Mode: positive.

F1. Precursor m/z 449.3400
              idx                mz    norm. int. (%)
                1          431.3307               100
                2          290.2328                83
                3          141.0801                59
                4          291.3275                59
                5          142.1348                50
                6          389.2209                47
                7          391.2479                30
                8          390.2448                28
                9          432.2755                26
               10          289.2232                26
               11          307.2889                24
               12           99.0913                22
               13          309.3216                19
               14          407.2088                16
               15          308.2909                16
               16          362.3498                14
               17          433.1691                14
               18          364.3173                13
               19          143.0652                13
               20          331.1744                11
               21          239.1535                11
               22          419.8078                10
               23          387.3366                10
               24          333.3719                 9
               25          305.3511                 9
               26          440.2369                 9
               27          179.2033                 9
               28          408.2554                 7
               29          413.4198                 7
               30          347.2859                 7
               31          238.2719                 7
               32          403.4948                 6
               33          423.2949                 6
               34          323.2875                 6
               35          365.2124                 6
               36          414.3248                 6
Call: Losses from the precursor: H2O to 431.3307. Fragments with one fitting formula: 99.0913 C5H11N2+. No formula scored well. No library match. RT = 82.8 min

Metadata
Sample origin: Homo sapiens
Mass spectrometer: LTQ Orbitrap Velos
Preparation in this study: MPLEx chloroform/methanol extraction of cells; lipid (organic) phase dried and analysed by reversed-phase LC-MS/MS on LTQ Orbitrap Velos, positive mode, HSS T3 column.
Time: 48 h
Extract: MPLEx chloroform/methanol, lipid phase
Material: primary human airway epithelial cells
Treatment: mock infection
Method: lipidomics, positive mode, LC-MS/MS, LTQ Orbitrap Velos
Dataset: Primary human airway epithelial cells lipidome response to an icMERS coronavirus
